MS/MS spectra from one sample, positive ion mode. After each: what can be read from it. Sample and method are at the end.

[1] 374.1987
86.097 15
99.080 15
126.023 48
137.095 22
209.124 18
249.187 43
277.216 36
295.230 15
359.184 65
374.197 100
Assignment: By mass alone: 86.097 C5H12N+. Commonly read as 86.097 (leucine or isoleucine immonium), though other structures fit. Elutes at 5.0 min.

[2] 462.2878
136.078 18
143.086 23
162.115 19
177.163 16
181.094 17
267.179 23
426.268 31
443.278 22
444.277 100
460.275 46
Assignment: Mass differences fit H2O to 444.277, 2 H2O to 426.268. By mass alone: 143.086 C11H11+. Elutes at 5.3 min.

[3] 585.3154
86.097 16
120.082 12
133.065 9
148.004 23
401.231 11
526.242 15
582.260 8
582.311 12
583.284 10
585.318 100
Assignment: Mass differences fit C3H9N to 526.242. Elutes at 5.2 min.

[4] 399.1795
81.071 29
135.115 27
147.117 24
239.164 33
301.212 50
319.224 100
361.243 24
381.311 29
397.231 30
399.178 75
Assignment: Mass differences fit SO3 to 319.224. By mass alone: 147.117 C11H15+. Elutes at 5.0 min.

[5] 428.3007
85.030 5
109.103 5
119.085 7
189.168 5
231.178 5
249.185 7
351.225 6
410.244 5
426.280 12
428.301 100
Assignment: Tentative composition C23H42NO6+. Elutes at 5.2 min.

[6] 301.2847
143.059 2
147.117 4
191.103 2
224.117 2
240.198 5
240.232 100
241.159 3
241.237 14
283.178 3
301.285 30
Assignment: [M+H]+ of C17H36N2O2; probably lauramidopropyl dimethylamine oxide, CCCCCCCCCCCC(=O)NCCC[N+](C)(C)[O-] or a near isomer. This scan alone may not settle the call. Elutes at 5.7 min.
Possible structures for C17H36N2O2 [M+H]+ (probability): 0.71 lauramidopropyl dimethylamine oxide, CCCCCCCCCCCC(=O)NCCC[N+](C)(C)[O-]; 0.29 other

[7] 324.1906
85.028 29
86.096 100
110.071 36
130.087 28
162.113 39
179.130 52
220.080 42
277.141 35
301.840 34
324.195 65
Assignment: By mass alone: 162.113 C7H16NO3+, 130.087 C6H12NO2+, 110.071 C5H8N3+, 86.096 C5H12N+, 85.028 C4H5O2+. Commonly read as 110.071 (histidine immonium), 86.096 (leucine or isoleucine immonium), though other structures fit. Elutes at 5.2 min.

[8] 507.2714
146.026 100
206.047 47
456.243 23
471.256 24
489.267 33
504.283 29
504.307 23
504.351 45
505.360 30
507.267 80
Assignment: Unassigned. Elutes at 5.0 min.

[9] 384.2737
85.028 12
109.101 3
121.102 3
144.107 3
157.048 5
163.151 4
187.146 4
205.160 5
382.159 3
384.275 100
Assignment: Tentative composition C21H38NO5+. Elutes at 5.0 min.

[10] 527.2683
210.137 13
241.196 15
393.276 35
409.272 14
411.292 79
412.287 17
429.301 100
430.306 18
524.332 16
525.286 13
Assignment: Tentative composition C27H43O8S+. Elutes at 5.3 min.

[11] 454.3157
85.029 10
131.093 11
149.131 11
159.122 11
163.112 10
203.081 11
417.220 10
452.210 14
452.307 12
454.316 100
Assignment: Tentative composition C25H44NO6+. Elutes at 5.7 min.

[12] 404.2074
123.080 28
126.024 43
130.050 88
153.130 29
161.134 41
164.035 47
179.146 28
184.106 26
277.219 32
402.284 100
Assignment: Tentative composition C19H34NO6S+. This scan alone may not settle the call. Elutes at 5.3 min.

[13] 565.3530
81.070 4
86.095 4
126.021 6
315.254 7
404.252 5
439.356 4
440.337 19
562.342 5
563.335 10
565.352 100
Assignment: Likely formula C27H52N2O8S ([M+H]+, ion C27H53N2O8S+). This scan alone may not settle the call. Elutes at 5.4 min.
Possible structures for C27H52N2O8S [M+H]+ (probability): 0.18 C[N+](C)(C)CC(CC(=O)[O-])OC(=O)CCCCCCCCCCCCCCCCC(=O)NCCS(=O)(=O)O (in silico); 0.82 other

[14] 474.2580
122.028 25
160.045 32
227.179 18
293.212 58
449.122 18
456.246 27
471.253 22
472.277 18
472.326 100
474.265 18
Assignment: Mass differences fit H2O to 456.246. Elutes at 4.9 min.

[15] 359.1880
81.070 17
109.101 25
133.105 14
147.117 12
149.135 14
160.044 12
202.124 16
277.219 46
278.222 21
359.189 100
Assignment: By mass alone: 147.117 C11H15+, 109.101 C8H13+, 81.070 C6H9+. Elutes at 4.9 min.

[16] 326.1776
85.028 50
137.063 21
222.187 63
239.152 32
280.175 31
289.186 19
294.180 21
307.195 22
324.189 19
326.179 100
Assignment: Tentative composition C17H28NO3S+. This ion alone may not settle the call. Elutes at 5.4 min.

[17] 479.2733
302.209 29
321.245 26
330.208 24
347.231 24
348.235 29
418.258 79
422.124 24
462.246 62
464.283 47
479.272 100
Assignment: Mass differences fit NH3 to 462.246, C5H8O4 to 347.231. Elutes at 5.2 min.

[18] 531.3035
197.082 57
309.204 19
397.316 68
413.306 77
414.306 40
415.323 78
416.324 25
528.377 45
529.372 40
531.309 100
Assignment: No annotation. Elutes at 5.7 min.

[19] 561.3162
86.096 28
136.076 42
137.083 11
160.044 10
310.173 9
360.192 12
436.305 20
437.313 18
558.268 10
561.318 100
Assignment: By mass alone: 136.076 C8H10NO+, 86.096 C5H12N+. Commonly read as 136.076 (tyrosine immonium), 86.096 (leucine or isoleucine immonium), though other structures fit. Elutes at 4.9 min.

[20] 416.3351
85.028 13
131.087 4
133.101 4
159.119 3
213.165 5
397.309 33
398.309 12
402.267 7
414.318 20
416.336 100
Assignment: By mass alone: 133.101 C10H13+, 85.028 C4H5O2+. Elutes at 5.7 min.

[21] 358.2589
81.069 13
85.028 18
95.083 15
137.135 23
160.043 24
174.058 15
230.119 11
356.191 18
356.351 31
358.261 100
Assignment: By mass alone: 85.028 C4H5O2+, 81.069 C6H9+. Elutes at 4.8 min.

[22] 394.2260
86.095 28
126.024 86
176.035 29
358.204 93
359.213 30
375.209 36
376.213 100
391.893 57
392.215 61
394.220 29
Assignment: Mass differences fit 2 H2O to 358.204. Elutes at 5.2 min.

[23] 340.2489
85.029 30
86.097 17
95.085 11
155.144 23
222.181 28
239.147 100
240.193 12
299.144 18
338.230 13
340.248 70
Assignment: Tentative composition C19H34NO4+. Elutes at 5.4 min.

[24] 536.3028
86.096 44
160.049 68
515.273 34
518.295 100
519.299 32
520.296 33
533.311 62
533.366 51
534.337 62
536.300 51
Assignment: By mass alone: 86.096 C5H12N+. Commonly read as 86.096 (leucine or isoleucine immonium), though other structures fit. Elutes at 5.4 min.

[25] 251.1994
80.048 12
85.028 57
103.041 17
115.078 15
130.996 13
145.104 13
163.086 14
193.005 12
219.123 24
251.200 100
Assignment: By mass alone: 85.028 C4H5O2+. Elutes at 5.5 min.

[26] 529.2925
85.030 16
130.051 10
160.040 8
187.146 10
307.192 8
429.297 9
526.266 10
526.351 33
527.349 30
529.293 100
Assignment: Not annotated. Elutes at 5.2 min.

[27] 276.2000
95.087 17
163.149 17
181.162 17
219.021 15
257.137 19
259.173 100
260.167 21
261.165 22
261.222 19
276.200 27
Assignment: Mass differences fit NH3 to 259.173. Elutes at 5.3 min.

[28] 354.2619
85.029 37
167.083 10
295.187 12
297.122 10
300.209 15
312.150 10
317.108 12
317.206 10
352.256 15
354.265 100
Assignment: Mass differences fit C3H9N to 295.187. Tentative composition C20H36NO4+. This scan alone may not settle the call. Elutes at 5.8 min.

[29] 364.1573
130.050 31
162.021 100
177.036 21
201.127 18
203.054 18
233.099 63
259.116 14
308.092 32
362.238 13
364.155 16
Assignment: Tentative composition C19H26NO4S+. Elutes at 5.0 min.

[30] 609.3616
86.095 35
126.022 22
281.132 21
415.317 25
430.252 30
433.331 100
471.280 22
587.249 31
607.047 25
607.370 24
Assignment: Mass differences fit C6H8O6 to 433.331. Elutes at 5.8 min.

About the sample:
Organism: Mus musculus
Acquired on: maXis
Preparation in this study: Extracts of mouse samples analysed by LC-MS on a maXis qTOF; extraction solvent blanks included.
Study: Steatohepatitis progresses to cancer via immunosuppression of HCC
